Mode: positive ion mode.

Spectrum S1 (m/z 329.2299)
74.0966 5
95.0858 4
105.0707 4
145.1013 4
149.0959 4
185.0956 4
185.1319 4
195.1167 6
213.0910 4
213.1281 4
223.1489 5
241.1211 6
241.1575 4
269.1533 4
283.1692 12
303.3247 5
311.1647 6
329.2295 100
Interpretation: The ion is C16H34NaO5+. Another ion of the same compound would help confirm this. tR 492 s.

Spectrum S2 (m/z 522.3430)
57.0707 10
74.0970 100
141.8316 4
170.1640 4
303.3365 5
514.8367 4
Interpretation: By mass alone: 74.0970 C4H12N+. Candidate ion formulas, none certain: C29H48NO7+ (46% of fragment height). tR 530 s.

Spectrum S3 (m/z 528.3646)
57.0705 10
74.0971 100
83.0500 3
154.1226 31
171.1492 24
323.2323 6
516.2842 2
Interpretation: By mass alone: 171.1492 C9H19N2O+, 154.1226 C9H16NO+, 74.0971 C4H12N+. tR 372 s.

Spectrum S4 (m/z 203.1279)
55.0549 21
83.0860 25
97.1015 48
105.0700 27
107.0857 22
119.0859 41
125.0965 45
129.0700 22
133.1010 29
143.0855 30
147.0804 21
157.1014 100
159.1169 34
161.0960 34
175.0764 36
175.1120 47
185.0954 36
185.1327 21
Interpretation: Assigned ions: 125.0965 C8H13O+, 119.0859 C9H11+, 97.1015 C7H13+. Likely formula C10H18O4 ([M+H]+, ion C10H19O4+). tR 383 s.

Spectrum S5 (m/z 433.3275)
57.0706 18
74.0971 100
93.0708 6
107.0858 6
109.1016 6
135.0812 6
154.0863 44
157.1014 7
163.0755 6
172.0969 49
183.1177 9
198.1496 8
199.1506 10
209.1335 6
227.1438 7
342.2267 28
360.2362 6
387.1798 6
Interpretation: By mass alone: 172.0969 C8H14NO3+, 154.0863 C8H12NO2+, 74.0971 C4H12N+. Candidate ion formulas, none certain: C22H45N2O6+ (72% of fragment height). tR 403 s.

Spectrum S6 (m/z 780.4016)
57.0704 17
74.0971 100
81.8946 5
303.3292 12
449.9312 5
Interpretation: By mass alone: 74.0971 C4H12N+, 57.0704 C4H9+. tR 534 s.

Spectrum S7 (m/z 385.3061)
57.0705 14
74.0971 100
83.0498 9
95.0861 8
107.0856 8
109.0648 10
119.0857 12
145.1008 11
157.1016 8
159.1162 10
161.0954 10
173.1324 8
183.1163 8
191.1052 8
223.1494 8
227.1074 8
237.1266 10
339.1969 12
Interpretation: By mass alone: 119.0857 C9H11+, 109.0648 C7H9O+, 57.0705 C4H9+. tR 408 s.

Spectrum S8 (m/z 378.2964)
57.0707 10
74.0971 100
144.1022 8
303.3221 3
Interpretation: By mass alone: 144.1022 C7H14NO2+, 74.0971 C4H12N+. Candidate ion formulas, none certain: C18H40N3O5+ (70% of fragment height). tR 458 s.

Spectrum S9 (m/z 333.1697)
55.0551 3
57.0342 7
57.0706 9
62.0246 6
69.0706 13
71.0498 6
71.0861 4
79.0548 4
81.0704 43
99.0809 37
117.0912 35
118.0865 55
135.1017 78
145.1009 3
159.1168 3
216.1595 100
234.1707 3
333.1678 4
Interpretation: Main product ions: 135.1017 C6H15O3+, 117.0912 C6H13O2+, 99.0809 C6H11O+, 81.0704 C6H9+, 69.0706 C5H9+, 57.0706 C4H9+. Best ion formula, uncertain: C19H25O5+. Estimated probability 0.57. tR 481 s.

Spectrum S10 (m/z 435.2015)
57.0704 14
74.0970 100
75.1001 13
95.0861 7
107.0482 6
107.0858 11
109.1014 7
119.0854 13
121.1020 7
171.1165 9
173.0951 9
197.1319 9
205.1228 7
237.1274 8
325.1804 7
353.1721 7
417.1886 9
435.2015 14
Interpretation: Best ion formula, uncertain: C23H31O8+. This spectrum alone may not be enough to confirm it. Much of the strong signal is not assigned to this ion. tR 406 s.

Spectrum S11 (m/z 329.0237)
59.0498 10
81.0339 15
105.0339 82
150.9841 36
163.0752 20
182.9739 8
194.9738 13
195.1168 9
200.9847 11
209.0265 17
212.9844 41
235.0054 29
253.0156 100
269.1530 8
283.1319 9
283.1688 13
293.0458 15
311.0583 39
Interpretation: By mass alone: 81.0339 C5H5O+, 59.0498 C3H7O+. tR 406 s.

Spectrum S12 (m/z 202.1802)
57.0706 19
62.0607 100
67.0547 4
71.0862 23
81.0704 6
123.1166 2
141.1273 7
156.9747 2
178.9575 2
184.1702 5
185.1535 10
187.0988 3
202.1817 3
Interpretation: Assigned ions: 71.0862 C5H11+, 62.0607 C2H8NO+, 57.0706 C4H9+. Tentatively N-(2-hydroxyethyl)nonanamide, CCCCCCCCC(=O)NCCO (C11H23NO2, [M+H]+). Class: Organonitrogen compounds. Estimated probability 0.68. tR 408 s.
Structure candidates for C11H23NO2 [M+H]+, most likely first: N-(2-hydroxyethyl)nonanamide, CCCCCCCCC(=O)NCCO, p=68%; something else, p=32%

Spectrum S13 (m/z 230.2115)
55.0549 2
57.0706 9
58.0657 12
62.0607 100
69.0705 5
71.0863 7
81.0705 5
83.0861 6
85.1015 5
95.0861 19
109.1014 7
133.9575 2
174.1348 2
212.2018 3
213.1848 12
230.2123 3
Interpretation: Precursor loses NH3 to 213.1848. Fragment formulas: 213.1848 C13H25O2+, 109.1014 C8H13+, 95.0861 C7H11+, 62.0607 C2H8NO+, 58.0657 C3H8N+, 57.0706 C4H9+. [M+H]+ of C13H27NO2; a weak lead is N-(2-hydroxyethyl)undecanamide, CCCCCCCCCCC(=O)NCCO or something close to it. Estimated probability 0.52. tR 505 s.
Structure candidates for C13H27NO2 [M+H]+, most likely first: N-(2-hydroxyethyl)undecanamide, CCCCCCCCCCC(=O)NCCO, p=52%; 2-aminoethyl undecanoate, CCCCCCCCCCC(=O)OCCN, p=4%; something else, p=44%

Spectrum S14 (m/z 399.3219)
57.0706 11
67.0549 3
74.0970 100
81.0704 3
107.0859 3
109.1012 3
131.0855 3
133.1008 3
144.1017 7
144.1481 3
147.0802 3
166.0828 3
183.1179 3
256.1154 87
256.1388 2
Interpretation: Best ion formula, uncertain: C22H43N2O4+. Another ion of the same compound would help confirm this. Estimated probability 0.89. tR 494 s.

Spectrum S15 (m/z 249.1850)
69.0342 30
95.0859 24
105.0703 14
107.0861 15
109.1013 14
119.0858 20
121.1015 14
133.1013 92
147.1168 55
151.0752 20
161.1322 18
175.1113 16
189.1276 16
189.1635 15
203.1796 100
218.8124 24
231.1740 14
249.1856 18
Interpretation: Precursor loses H2O to 231.1740, CH2O2 to 203.1796, C2H4O2 to 189.1635. Peaks explained: 203.1796 C15H23+, 151.0752 C9H11O2+, 147.1168 C11H15+, 133.1013 C10H13+, 95.0859 C7H11+, 69.0342 C4H5O+. Likely formula C16H24O2 ([M+H]+, ion C16H25O2+). Estimated probability 0.85. tR 512 s.

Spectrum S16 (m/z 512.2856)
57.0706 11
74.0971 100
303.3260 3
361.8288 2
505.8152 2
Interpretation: By mass alone: 74.0971 C4H12N+. Candidate ion formulas, none certain: C26H42NO9+ (52% of fragment height). tR 414 s.

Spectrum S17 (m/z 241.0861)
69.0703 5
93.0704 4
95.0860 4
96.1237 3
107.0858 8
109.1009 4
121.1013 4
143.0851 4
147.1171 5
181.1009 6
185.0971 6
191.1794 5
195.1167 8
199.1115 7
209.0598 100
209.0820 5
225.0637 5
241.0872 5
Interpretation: Precursor loses CH4O to 209.0598. Fragments: 209.0598 C14H9O2+, 185.0971 C13H13O+. Best ion formula, uncertain: C15H13O3+. Estimated probability 0.61. tR 517 s.
Structure candidates for C15H12O3 [M+H]+, most likely first: Methyl 2-benzoylbenzoate, COC(=O)c1ccccc1C(=O)c1ccccc1, p=31%; something else, p=69%

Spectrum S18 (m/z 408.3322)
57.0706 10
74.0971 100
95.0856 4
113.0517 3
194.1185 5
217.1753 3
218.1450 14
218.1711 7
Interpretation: Assigned ions: 194.1185 C11H16NO2+, 74.0971 C4H12N+, 57.0706 C4H9+. Best ion formula, uncertain: C21H46NO6+. Estimated probability 0.57. tR 552 s.

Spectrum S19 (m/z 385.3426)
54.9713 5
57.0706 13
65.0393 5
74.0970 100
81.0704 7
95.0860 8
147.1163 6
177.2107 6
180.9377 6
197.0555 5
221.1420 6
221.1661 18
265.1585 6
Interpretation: Fragments: 95.0860 C7H11+, 74.0970 C4H12N+, 57.0706 C4H9+. Best ion formula, uncertain: C22H45N2O3+. Estimated probability 0.60. tR 547 s.

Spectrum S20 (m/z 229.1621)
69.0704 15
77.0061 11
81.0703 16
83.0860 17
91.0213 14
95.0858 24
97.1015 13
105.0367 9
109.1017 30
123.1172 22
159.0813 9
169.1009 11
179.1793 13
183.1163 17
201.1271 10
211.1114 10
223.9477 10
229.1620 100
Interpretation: Best ion formula, uncertain: C13H25OS+. Estimated probability 0.56. tR 500 s.

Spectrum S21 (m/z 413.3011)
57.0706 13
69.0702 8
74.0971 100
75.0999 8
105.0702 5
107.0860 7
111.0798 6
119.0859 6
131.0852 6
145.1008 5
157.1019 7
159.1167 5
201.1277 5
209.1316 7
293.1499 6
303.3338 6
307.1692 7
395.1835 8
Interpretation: By mass alone: 107.0860 C8H11+, 74.0971 C4H12N+, 69.0702 C5H9+. Candidate ion formulas, none certain: C22H41N2O5+ (43% of fragment height). tR 421 s.

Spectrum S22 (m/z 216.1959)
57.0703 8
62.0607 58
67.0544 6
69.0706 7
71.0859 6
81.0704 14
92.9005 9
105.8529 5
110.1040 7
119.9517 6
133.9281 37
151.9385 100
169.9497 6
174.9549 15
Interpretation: Fragment formulas: 81.0704 C6H9+, 62.0607 C2H8NO+, 57.0703 C4H9+. The ion is C12H26NO2+. Much of the strong signal is not assigned to this ion. tR 457 s.

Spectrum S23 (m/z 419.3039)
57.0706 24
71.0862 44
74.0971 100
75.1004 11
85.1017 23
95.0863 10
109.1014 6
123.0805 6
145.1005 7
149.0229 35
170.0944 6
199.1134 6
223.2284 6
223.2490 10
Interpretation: By mass alone: 85.1017 C6H13+, 74.0971 C4H12N+, 71.0862 C5H11+. tR 521 s.

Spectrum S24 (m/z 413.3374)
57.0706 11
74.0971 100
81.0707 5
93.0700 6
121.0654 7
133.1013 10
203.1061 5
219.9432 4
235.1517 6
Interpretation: Best ion formula, uncertain: C23H45N2O4+. Another ion of the same compound would help confirm this. Estimated probability 0.87. tR 487 s.

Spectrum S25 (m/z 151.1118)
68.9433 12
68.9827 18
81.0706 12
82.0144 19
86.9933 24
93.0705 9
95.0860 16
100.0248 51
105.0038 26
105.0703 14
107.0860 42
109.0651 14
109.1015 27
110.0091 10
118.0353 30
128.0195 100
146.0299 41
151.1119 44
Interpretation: Precursor loses C2H2O to 109.1015, C3H6 to 109.0651, C2H6O to 105.0703. Peaks explained: 109.1015 C8H13+, 109.0651 C7H9O+, 107.0860 C8H11+, 95.0860 C7H11+. The ion is C10H15O+. Much of the strong signal is not assigned to this ion. tR 446 s.

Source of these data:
Source given for the study: environmental samples
Instrument: Q Exactive
Material: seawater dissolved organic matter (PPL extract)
Depth: 125m
Time: start (T0)
Setting: shipboard incubation experiment
Method: LC-MS/MS positive mode, Q Exactive
Dataset: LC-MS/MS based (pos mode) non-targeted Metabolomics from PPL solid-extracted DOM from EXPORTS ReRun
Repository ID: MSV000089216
